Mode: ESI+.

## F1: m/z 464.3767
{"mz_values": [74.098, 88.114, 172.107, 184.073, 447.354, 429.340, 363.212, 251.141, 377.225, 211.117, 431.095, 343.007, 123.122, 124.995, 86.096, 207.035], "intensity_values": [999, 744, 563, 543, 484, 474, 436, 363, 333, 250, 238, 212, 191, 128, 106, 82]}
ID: Losses from the precursor: NH3 to 447.354, H2O + NH3 to 429.340. Fragments with one fitting formula: 86.096 C5H12N+. Elutes at 2.8 min.

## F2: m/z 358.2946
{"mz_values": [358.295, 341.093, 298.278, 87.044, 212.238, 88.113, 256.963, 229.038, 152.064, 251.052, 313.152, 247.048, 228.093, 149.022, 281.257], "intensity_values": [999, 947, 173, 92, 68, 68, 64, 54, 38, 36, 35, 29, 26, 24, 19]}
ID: Tentative composition C20H40NO4+. The call may need more than this one scan. Elutes at 2.8 min.

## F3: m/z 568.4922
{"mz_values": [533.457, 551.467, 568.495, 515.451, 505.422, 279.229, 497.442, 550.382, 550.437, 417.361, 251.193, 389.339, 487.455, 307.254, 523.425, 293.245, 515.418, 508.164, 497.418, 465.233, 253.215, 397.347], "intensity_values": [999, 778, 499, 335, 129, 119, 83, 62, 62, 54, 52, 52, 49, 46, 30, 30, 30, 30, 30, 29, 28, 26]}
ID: Losses from the precursor: NH3 to 551.467, H2O + NH3 to 533.457. C34H66NO5+; most likely C34H62O5 as [M+NH4]+. No structure assigned. A better scan would help confirm this. Confidence 0.84. Elutes at 2.8 min.

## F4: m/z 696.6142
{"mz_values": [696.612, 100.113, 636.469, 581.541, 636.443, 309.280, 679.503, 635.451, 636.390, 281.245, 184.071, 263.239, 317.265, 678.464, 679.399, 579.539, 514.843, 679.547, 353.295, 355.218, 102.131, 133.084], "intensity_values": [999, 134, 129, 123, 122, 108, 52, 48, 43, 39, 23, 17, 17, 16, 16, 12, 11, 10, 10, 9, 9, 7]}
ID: Tentative composition C42H82NO6+. Elutes at 2.9 min.

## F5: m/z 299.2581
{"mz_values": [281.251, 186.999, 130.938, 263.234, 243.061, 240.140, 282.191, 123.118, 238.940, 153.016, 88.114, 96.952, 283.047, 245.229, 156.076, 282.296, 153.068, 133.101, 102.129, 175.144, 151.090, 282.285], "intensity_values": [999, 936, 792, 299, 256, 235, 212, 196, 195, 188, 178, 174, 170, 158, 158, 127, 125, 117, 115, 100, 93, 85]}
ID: Tentative composition C18H35O3+. Elutes at 2.9 min.

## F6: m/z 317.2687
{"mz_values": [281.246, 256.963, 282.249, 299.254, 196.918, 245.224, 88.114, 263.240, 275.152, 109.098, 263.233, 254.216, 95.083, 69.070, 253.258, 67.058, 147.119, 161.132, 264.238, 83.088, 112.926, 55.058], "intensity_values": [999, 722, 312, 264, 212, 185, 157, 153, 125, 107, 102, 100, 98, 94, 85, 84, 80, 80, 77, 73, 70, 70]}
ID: Losses from the precursor: 3 H2O to 263.240. The ion is C18H37O4+. A better scan would help confirm this. Elutes at 2.9 min.

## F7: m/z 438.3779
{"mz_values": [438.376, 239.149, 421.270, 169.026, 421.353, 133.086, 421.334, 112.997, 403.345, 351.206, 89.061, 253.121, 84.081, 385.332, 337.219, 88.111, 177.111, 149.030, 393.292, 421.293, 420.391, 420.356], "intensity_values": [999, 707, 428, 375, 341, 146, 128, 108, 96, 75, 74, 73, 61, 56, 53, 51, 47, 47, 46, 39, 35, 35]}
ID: Losses from the precursor: NH3 to 421.353. Fragments with one fitting formula: 84.081 C5H10N+. Elutes at 2.9 min.

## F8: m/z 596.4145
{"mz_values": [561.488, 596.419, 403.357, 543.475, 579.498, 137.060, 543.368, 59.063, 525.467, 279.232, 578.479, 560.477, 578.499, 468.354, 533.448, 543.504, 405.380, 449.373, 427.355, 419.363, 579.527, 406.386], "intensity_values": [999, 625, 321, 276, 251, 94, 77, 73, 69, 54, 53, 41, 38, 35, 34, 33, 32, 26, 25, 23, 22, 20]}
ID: Tentative composition C33H58NO8+. Elutes at 2.9 min.

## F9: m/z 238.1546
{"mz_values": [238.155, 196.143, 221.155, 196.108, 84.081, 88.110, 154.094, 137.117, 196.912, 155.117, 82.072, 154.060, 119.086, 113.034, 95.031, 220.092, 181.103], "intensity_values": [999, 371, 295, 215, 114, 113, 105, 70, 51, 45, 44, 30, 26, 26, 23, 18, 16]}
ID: Losses from the precursor: C3H6 to 196.108. Tentative composition C12H20N3O2+. A better scan would help confirm this. Elutes at 2.9 min.

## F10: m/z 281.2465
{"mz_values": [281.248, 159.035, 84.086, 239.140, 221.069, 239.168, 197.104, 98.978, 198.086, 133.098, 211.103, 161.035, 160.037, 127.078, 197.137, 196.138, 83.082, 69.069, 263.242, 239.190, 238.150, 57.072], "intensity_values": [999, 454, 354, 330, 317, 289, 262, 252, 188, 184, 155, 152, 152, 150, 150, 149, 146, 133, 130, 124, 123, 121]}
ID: Tentative composition C18H33O2+. A better scan would help confirm this. Some main peaks are unassigned, so the spectrum may be mixed. Elutes at 2.9 min.

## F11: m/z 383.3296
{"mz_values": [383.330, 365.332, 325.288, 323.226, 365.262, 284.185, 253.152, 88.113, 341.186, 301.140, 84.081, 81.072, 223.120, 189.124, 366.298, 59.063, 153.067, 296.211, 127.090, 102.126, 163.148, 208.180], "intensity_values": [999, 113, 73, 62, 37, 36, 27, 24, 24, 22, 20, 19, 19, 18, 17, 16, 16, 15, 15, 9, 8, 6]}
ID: Fragments with one fitting formula: 88.113 C5H14N+, 84.081 C5H10N+. Commonly read as 84.081 (lysine or pipecolate immonium), though other structures fit. Elutes at 2.9 min.

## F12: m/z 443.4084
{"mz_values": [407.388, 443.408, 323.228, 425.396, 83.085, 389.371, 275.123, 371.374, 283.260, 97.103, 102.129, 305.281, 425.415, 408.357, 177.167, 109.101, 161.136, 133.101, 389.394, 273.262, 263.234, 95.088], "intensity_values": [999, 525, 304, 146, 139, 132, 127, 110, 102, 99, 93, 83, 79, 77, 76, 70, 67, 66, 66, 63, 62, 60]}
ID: Losses from the precursor: 2 H2O to 407.388. Fragments with one fitting formula: 133.101 C10H13+, 109.101 C8H13+, 83.085 C6H11+. Elutes at 2.9 min.

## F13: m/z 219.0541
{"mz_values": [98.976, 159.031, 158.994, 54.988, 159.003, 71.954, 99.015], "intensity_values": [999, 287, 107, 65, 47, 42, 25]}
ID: Likely metal adduct ion. Confidence 0.60. Elutes at 3.0 min.

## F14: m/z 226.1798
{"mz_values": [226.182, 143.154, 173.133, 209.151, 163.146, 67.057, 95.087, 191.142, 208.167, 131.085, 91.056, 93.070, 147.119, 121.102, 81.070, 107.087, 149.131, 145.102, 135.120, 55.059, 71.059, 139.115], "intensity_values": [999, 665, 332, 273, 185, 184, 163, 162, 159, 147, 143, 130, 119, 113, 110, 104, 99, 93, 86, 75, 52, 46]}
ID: The ion is C13H24NO2+. A better scan would help confirm this. Elutes at 3.0 min.

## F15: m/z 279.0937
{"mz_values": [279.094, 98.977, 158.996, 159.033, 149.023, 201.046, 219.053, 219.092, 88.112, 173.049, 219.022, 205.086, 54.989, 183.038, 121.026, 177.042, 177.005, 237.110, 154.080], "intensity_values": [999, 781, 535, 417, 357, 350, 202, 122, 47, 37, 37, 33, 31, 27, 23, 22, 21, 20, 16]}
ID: The ion is C18H16OP+. Some main peaks are unassigned, so the spectrum may be mixed. Elutes at 3.0 min.

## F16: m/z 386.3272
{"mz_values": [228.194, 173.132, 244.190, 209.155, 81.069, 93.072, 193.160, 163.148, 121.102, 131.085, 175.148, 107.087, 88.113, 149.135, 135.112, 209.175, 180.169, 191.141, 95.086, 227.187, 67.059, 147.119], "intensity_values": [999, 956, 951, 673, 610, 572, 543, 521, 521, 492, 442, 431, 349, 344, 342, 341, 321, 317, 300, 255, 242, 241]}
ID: Tentative composition C22H44NO4+. A better scan would help confirm this. Elutes at 3.0 min.

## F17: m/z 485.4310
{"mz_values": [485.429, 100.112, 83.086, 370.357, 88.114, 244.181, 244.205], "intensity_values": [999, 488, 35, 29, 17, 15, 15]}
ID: Fragments with one fitting formula: 100.112 C6H14N+, 83.086 C6H11+. Formula candidates: C28H57N2O4+ 0.84. Top candidate: [M+H]+ of C28H56N2O4. Elutes at 3.0 min.

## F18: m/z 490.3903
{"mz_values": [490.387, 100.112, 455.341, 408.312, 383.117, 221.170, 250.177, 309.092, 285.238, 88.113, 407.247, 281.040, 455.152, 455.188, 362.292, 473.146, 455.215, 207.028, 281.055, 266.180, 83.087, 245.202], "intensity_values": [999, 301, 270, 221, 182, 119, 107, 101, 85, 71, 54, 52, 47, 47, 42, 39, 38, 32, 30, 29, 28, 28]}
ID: Fragments with one fitting formula: 100.112 C6H14N+, 88.113 C5H14N+, 83.087 C6H11+. Formula candidates: C30H52NO4+ 0.24. Elutes at 3.0 min.

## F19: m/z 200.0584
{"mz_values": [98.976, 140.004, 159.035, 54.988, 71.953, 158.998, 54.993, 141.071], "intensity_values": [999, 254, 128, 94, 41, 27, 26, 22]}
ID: Reads as calcium adduct ion (CaC7H14NO3+). Confidence 0.58. Elutes at 3.0 min.

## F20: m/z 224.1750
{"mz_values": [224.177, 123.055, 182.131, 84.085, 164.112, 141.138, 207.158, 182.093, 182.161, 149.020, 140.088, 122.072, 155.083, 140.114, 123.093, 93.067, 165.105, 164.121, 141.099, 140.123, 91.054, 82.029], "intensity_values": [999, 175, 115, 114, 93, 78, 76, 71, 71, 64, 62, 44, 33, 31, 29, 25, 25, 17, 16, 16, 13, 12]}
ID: Fragments with one fitting formula: 91.054 C7H7+, 82.029 C4H4NO+. Elutes at 3.0 min.

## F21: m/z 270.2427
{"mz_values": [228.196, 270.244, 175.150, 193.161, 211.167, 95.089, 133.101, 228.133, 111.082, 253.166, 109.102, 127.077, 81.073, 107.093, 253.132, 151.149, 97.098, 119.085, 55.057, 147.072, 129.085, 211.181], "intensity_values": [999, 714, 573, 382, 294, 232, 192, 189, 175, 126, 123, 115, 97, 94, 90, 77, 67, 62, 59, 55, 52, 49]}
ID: The ion is C16H32NO2+. A better scan would help confirm this. Elutes at 3.0 min.

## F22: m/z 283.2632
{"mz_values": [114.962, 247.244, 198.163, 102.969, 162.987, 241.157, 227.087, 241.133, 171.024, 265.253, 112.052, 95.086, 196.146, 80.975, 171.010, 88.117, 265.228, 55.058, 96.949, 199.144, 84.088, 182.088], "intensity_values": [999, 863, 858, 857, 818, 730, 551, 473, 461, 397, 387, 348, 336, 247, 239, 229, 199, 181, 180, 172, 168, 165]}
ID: Losses from the precursor: 2 H2O to 247.244. Tentative composition C18H35O2+. May be an in-source fragment. Elutes at 3.0 min.

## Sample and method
This injection: run type: pooled QC; method: reversed-phase LC-MS, positive mode, QTOF
Dataset: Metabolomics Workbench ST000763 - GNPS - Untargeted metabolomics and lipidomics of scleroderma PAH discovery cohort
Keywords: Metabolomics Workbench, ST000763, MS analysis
